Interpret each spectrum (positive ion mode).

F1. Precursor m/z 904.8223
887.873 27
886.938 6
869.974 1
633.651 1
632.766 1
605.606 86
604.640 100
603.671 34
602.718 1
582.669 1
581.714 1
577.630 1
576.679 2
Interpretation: Best ion formula, uncertain: C57H108NO6+. The selected precursor is its M+2 isotope peak. Retention 71.1 min.

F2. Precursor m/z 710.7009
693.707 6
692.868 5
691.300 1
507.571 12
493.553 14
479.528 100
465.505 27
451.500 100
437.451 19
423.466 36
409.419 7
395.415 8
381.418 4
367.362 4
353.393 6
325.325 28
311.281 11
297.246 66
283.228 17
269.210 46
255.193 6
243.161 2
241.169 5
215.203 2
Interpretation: Best ion formula, uncertain: C45H92NO4+. Retention 71.5 min.

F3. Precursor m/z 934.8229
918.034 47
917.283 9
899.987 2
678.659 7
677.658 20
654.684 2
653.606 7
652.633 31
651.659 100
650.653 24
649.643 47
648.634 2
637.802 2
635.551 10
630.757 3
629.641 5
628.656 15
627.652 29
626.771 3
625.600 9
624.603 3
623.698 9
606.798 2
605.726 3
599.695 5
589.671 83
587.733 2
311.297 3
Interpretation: Best ion formula, uncertain: C61H108NO5+. This scan alone may not settle the call. Retention 71.5 min.

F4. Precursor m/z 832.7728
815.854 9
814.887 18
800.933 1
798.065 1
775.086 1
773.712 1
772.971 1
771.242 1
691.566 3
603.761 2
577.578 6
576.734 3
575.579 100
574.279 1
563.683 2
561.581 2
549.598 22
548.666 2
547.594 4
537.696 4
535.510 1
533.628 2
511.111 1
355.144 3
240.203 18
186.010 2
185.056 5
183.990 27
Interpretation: Best ion formula, uncertain: C53H102NO5+. Retention 71.5 min.

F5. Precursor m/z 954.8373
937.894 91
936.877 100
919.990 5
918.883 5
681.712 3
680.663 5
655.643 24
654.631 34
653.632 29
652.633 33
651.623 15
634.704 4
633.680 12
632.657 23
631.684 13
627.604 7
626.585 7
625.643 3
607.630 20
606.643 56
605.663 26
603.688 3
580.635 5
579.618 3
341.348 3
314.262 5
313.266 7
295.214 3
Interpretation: Best ion formula, uncertain: C61H110NO6+. The selected precursor is its M+2 isotope peak. Retention 71.3 min.

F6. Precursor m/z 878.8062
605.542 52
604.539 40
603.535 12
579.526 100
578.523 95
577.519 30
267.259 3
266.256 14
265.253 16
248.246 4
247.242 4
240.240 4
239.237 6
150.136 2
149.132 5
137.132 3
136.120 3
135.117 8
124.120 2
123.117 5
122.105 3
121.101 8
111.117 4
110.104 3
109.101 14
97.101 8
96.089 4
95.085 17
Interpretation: Fragments with one fitting formula: 135.117 C10H15+, 123.117 C9H15+, 121.101 C9H13+, 109.101 C8H13+, 97.101 C7H13+, 95.085 C7H11+. No confident formula. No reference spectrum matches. Retention 71.1 min.

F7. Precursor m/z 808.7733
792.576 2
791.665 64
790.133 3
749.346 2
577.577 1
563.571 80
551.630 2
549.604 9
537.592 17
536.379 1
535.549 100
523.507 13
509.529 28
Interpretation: Best ion formula, uncertain: C51H102NO5+. Retention 71.6 min.

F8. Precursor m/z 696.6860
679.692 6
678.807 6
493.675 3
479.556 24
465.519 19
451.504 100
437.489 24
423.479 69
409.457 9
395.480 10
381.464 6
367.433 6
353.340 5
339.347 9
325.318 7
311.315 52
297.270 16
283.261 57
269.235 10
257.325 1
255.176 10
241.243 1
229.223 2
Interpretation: Best ion formula, uncertain: C44H90NO4+. Retention 71.0 min.

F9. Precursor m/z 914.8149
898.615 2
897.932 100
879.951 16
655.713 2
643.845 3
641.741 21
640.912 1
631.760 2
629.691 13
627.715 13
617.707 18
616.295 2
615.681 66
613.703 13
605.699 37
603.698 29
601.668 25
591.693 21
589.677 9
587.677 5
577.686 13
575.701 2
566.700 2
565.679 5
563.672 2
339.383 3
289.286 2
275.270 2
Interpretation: Best ion formula, uncertain: C58H108NO6+. Retention 71.1 min.

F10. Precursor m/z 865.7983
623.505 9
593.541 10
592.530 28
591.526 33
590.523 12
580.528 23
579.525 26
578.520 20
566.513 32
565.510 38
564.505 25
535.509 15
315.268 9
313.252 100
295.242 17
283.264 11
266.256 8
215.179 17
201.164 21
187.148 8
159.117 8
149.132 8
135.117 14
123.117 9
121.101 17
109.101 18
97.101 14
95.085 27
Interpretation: Best ion formula, uncertain: C53H105N2O6+. Another ion of the same compound would help confirm this. Confidence 0.63. Retention 71.0 min.
Peak assignments: 95.085: C7H11+; 97.101: C7H13+; 109.101: C8H13+; 121.101: C9H13+; 123.117: C9H15+; 135.117: C10H15+; 149.132: C11H17+; 159.117: C12H15+; 187.148: C14H19+; 201.164: C15H21+; 215.179: C16H23+; 283.264: C18H35O2+; 295.242: C22H31+; 313.252: C22H33O+; 315.268: C22H35O+; 535.509: C35H67O3+; 566.513: C35H68NO4+; 580.528: C36H70NO4+; 592.530: C37H70NO4+

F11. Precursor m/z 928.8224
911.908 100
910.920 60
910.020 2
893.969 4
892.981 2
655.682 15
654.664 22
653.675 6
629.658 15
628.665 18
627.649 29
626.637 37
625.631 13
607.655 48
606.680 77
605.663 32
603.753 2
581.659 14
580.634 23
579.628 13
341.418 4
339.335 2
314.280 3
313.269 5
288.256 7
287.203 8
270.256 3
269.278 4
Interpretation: The ion is C59H108NO6+. The selected precursor is its M+2 isotope peak. Retention 71.2 min.

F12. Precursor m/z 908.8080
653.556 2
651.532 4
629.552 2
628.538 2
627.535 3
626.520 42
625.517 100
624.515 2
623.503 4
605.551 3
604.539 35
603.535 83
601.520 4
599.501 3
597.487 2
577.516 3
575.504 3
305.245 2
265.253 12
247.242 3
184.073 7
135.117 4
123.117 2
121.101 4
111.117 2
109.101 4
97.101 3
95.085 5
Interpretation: Best ion formula, uncertain: C59H106NO5+. Another ion of the same compound would help confirm this. Retention 71.3 min.

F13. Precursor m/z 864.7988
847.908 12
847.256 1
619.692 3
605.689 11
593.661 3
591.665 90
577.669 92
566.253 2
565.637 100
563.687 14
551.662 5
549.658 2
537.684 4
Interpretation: Best ion formula, uncertain: C54H106NO6+. This scan alone may not settle the call. Retention 71.4 min.

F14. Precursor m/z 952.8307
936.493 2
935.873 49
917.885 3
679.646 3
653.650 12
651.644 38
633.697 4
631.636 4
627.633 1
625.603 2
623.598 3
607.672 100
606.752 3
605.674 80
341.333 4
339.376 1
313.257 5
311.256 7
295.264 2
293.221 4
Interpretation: Best ion formula, uncertain: C61H110NO6+. Retention 71.5 min.

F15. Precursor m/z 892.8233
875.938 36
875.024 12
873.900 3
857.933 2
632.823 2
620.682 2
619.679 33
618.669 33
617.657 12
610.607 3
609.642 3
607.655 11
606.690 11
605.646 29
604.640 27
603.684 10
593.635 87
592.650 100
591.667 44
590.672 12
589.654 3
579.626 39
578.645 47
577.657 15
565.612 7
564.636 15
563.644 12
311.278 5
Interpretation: The ion is C56H108NO6+. The selected precursor is its M+2 isotope peak. Retention 71.5 min.

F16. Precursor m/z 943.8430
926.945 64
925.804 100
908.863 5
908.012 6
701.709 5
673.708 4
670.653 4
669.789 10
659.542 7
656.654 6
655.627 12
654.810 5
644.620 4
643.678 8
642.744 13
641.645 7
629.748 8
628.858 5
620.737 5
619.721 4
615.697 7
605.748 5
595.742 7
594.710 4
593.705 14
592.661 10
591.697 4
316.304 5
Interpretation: Best ion formula, uncertain: C59H111N2O6+. Another ion of the same compound would help confirm this. Retention 71.3 min.

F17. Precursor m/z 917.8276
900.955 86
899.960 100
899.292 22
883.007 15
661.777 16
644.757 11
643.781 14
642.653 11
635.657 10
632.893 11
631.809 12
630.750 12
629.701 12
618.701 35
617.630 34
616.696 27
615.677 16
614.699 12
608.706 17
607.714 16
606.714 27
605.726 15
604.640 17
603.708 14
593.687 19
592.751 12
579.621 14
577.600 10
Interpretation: Best ion formula, uncertain: C57H109N2O6+. This scan alone may not settle the call. Retention 71.1 min.

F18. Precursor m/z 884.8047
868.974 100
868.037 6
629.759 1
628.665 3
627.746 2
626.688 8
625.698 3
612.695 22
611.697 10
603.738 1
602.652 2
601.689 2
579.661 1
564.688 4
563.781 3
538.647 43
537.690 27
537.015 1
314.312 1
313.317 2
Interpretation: Best ion formula, uncertain: C57H106NO5+. Another ion of the same compound would help confirm this. Retention 71.6 min.

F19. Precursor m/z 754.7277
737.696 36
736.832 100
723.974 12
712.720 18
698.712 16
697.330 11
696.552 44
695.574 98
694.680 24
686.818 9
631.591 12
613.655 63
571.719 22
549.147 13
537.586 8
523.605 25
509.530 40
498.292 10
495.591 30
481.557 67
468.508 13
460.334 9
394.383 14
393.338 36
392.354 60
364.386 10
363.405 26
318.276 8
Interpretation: Best ion formula, uncertain: C47H96NO5+. Retention 71.1 min.

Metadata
Source: Homo sapiens
Instrument: LTQ Orbitrap Velos
Study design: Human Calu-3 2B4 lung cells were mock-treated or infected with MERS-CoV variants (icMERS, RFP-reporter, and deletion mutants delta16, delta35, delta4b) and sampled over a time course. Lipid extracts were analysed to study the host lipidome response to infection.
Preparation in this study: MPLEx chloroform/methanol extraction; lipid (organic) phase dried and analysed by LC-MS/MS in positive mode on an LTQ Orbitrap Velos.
This injection: material: Calu-3 2B4 cells; method: lipidomics, positive mode; treatment: icMERS-CoV infection; time: 12 hours
Dataset: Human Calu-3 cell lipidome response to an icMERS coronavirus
